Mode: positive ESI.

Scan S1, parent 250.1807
strong (>30%): 58.0653 [C3H8N+ loss of C12H16O2]
medium (5-30%): 84.9596 185.9277 192.0080 198.9232 208.9551 222.0182 224.9272
weak (<5%): 103.0950 173.9972 194.1255 199.9216 207.9813 208.0060 208.9426
Call: [M+H]+ of C15H23NO2; best candidate, uncertain: N,O-Desmethyltramadol, CN(C)CC1CCCCC1(O)c1cccc(O)c1. This scan alone may not settle the call. Confidence 0.54. Collision energy 30.
Ranked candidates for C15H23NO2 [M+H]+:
  0.54 N,O-Desmethyltramadol, CN(C)CC1CCCCC1(O)c1cccc(O)c1
  0.05 COc1cccc(C2(O)CCCC2CN(C)C)c1
  0.41 other

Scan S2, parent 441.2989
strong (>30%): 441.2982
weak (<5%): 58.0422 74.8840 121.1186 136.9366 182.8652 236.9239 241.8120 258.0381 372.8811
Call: The ion is C26H42NaO4+. This ion alone may not settle the call. Collision energy 10.

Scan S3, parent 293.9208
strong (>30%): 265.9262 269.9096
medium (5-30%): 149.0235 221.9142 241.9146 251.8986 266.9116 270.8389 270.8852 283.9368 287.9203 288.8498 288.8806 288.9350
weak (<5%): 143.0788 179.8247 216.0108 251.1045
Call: Reads as inorganic or metal-containing ion. Confidence 0.80. Collision energy 15.

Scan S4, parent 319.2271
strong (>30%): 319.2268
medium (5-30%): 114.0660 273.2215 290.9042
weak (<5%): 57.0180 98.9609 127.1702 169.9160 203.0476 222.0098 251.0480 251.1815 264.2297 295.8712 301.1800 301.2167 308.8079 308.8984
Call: Likely formula C20H30O3 ([M+H]+, ion C20H31O3+). Collision energy 15.

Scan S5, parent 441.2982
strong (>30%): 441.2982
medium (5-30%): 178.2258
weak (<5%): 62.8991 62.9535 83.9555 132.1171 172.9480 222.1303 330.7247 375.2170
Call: The ion is C26H42NaO4+. This ion alone may not settle the call. Collision energy 15.

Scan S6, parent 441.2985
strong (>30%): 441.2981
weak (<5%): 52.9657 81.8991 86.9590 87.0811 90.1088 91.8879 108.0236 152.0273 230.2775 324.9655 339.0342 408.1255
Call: The ion is C26H42NaO4+. This ion alone may not settle the call. Collision energy 15.

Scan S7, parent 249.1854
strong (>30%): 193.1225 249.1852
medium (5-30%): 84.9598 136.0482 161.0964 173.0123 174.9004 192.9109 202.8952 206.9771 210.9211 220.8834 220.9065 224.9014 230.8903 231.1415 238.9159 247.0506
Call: Ion formula probably C16H25O2+. Collision energy 20.

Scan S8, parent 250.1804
strong (>30%): 58.0653 [C3H8N+ loss of C12H16O2]
medium (5-30%): 178.2283 194.1258 204.0077 207.9823 208.9435 208.9551 222.0188 226.9228 227.9166 227.9381 250.1797 [C15H24NO2+ (precursor)]
weak (<5%): 143.9867 166.1229 [C10H16NO+ loss of C5H8O] 192.0076 224.9010 226.9696 232.9277
Call: [M+H]+ of C15H23NO2; best candidate, uncertain: N,O-Desmethyltramadol, CN(C)CC1CCCCC1(O)c1cccc(O)c1. This scan alone may not settle the call. Confidence 0.54. Collision energy 20.
Ranked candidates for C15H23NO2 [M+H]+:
  0.54 N,O-Desmethyltramadol, CN(C)CC1CCCCC1(O)c1cccc(O)c1
  0.05 COc1cccc(C2(O)CCCC2CN(C)C)c1
  0.41 other

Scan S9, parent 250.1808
strong (>30%): 58.0654 [C3H8N+ loss of C12H16O2]
medium (5-30%): 208.9555 226.9274 232.0763 250.1804 [C15H24NO2+ (precursor)]
weak (<5%): 208.9444 227.9267 227.9388 229.8927 232.9289
Call: [M+H]+ of C15H23NO2; best candidate, uncertain: N,O-Desmethyltramadol, CN(C)CC1CCCCC1(O)c1cccc(O)c1. This scan alone may not settle the call. Confidence 0.54. Collision energy 20.
Ranked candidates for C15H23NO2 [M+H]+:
  0.54 N,O-Desmethyltramadol, CN(C)CC1CCCCC1(O)c1cccc(O)c1
  0.05 COc1cccc(C2(O)CCCC2CN(C)C)c1
  0.41 other

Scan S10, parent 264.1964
strong (>30%): 58.0654 [C3H8N+]
medium (5-30%): 221.9733 222.9003 240.9107 264.1956 [C16H26NO2+ (precursor)]
weak (<5%): 236.0231 254.0329
Call: Likely formula C16H25NO2 ([M+H]+, ion C16H26NO2+). Confidence 0.90. Collision energy 20.
Ranked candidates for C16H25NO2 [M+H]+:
  0.42 Tramadol, COc1cccc(C2(O)CCCCC2CN(C)C)c1
  0.11 Desvenlafaxine, CN(C)CC(c1ccc(O)cc1)C1(O)CCCCC1
  0.05 CC1CCCC(CN(C)C)C1(O)c1cccc(O)c1
  0.04 CC1CCC(CN(C)C)C(O)(c2cccc(O)c2)C1
  0.38 other

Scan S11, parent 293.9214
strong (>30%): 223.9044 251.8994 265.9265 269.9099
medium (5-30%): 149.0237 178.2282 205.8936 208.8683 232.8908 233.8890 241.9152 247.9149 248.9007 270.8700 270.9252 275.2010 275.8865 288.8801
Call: Reads as inorganic or metal-containing ion. Confidence 0.80. Collision energy 20.

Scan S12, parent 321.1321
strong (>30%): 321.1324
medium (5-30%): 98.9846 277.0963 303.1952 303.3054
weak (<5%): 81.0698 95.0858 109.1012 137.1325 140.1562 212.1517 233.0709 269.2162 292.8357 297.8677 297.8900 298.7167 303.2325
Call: Ion formula probably C12H26KO7+. This ion alone may not settle the call. Collision energy 20.

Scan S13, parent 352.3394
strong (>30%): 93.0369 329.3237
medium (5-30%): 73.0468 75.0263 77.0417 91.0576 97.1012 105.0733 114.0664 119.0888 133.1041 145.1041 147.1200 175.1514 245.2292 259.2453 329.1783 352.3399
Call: Fragments with one fitting formula: 114.0664 C4H8N3O+, 97.1012 C7H13+. No confident formula. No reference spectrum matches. Collision energy 20.

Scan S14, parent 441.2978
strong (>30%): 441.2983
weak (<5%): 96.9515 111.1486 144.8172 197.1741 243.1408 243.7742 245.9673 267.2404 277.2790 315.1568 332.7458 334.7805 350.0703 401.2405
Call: The ion is C26H42NaO4+. This ion alone may not settle the call. Collision energy 20.

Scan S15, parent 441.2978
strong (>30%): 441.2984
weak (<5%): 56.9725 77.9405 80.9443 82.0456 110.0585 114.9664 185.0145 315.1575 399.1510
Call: Ion formula probably C26H42NaO4+. Collision energy 20.

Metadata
Source given for the study: Homo sapiens
Dataset: Recurrent unidentified spectra of human urine (consensus spectra)
